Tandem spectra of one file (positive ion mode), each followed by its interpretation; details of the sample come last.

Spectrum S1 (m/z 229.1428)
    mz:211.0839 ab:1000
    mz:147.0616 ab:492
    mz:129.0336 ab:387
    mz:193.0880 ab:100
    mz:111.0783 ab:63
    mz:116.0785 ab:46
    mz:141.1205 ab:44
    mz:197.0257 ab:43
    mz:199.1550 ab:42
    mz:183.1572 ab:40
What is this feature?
The ion is C12H21O4+. This scan alone may not settle the call. Some main peaks are unassigned, so the spectrum may be mixed. tR 523 s.

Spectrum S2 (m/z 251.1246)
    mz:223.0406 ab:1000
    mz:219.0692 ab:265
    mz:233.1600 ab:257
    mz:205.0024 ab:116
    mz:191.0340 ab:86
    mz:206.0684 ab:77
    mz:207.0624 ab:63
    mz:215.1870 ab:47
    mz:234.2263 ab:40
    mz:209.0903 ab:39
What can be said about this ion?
Best ion formula, uncertain: C12H20NaO4+. Another ion of the same compound would help confirm this. Some main peaks are unassigned, so the spectrum may be mixed. tR 523 s.

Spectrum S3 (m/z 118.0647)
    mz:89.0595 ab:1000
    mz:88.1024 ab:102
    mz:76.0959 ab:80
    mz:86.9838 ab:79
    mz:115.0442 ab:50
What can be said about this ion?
Best ion formula, uncertain: C8H8N+. This scan alone may not settle the call. Some main peaks are unassigned, so the spectrum may be mixed. tR 529 s.

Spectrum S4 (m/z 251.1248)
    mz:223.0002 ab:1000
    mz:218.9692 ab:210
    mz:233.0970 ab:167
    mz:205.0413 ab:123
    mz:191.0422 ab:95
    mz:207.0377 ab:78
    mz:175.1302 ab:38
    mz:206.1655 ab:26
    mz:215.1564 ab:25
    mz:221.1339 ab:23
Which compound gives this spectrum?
Best ion formula, uncertain: C12H20NaO4+. Another ion of the same compound would help confirm this. Some main peaks are unassigned, so the spectrum may be mixed. tR 542 s.

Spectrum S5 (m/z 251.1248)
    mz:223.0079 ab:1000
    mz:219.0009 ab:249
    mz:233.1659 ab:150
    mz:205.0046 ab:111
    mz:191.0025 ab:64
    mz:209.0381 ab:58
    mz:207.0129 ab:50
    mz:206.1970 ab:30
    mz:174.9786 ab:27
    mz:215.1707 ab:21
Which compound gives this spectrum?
Best ion formula, uncertain: C12H20NaO4+. Another ion of the same compound would help confirm this. Some main peaks are unassigned, so the spectrum may be mixed. tR 543 s.

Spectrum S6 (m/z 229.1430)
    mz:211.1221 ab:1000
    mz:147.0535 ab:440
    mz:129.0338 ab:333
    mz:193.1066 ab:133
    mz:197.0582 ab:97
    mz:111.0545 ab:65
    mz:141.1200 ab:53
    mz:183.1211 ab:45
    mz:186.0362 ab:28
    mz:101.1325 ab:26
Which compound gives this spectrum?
The ion is C12H21O4+. This scan alone may not settle the call. Some main peaks are unassigned, so the spectrum may be mixed. tR 543 s.

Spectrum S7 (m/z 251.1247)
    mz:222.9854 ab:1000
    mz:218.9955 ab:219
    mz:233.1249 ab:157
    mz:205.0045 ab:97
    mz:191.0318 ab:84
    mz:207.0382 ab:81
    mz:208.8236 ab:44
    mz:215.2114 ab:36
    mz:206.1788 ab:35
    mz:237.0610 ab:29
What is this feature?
Best ion formula, uncertain: C12H20NaO4+. Another ion of the same compound would help confirm this. Some main peaks are unassigned, so the spectrum may be mixed. tR 544 s.

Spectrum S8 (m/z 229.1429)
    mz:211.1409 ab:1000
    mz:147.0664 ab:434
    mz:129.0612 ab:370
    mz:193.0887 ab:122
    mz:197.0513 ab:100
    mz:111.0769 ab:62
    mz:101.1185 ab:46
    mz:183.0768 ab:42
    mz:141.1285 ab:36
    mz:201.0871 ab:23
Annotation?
Best ion formula, uncertain: C12H21O4+. This scan alone may not settle the call. Some main peaks are unassigned, so the spectrum may be mixed. tR 544 s.

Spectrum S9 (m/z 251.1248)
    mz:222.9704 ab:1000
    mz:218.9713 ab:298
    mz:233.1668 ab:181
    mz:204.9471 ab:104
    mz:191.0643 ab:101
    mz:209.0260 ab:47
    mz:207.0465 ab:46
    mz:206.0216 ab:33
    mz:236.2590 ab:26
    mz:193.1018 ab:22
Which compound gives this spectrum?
Best ion formula, uncertain: C12H20NaO4+. Another ion of the same compound would help confirm this. Some main peaks are unassigned, so the spectrum may be mixed. tR 545 s.

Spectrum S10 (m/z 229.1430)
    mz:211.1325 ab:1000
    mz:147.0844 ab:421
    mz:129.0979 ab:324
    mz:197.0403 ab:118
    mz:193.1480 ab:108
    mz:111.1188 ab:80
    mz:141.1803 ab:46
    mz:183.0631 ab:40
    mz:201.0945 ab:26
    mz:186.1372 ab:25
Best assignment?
C12H21O4+; most likely C12H20O4 as [M+H]+. No structure assigned. Confidence 0.70. tR 545 s.
Peak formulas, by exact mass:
  m/z 211.1325 C12H19O3+ (loss of H2O)

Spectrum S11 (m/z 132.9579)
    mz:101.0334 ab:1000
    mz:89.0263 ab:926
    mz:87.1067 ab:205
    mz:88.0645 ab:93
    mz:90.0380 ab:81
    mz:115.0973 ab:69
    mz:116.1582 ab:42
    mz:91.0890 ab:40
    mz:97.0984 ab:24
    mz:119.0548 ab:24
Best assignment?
Reads as inorganic or metal-containing ion. This scan alone may not settle the call. Confidence 0.64. tR 545 s.

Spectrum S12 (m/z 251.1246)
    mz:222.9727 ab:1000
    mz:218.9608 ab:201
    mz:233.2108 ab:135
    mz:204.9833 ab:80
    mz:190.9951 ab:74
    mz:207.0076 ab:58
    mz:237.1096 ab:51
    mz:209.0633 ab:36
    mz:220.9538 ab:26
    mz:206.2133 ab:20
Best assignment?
Best ion formula, uncertain: C12H20NaO4+. Another ion of the same compound would help confirm this. Some main peaks are unassigned, so the spectrum may be mixed. tR 546 s.

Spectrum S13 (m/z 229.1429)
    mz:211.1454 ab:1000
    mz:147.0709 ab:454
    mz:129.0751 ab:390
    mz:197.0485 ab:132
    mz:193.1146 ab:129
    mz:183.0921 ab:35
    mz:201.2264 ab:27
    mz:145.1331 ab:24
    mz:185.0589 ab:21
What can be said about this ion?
Best ion formula, uncertain: C12H21O4+. This scan alone may not settle the call. Some main peaks are unassigned, so the spectrum may be mixed. tR 546 s.

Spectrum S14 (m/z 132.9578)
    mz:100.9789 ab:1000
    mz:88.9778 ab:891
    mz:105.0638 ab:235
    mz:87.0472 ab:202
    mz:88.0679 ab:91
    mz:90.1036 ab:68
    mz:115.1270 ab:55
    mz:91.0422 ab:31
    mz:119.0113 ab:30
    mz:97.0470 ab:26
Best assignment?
Reads as inorganic or metal-containing ion. This scan alone may not settle the call. Confidence 0.64. tR 547 s.

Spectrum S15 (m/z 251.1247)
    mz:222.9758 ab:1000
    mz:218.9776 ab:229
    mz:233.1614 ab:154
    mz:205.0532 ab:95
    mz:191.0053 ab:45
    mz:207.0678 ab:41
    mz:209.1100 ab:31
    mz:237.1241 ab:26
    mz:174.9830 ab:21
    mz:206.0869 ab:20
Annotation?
Best ion formula, uncertain: C12H20NaO4+. Another ion of the same compound would help confirm this. Some main peaks are unassigned, so the spectrum may be mixed. tR 548 s.

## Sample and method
Organism or sample type: Homo sapiens
Instrument: LTQ Orbitrap Velos (Thermo Scientific)
Material: maternal plasma
Project: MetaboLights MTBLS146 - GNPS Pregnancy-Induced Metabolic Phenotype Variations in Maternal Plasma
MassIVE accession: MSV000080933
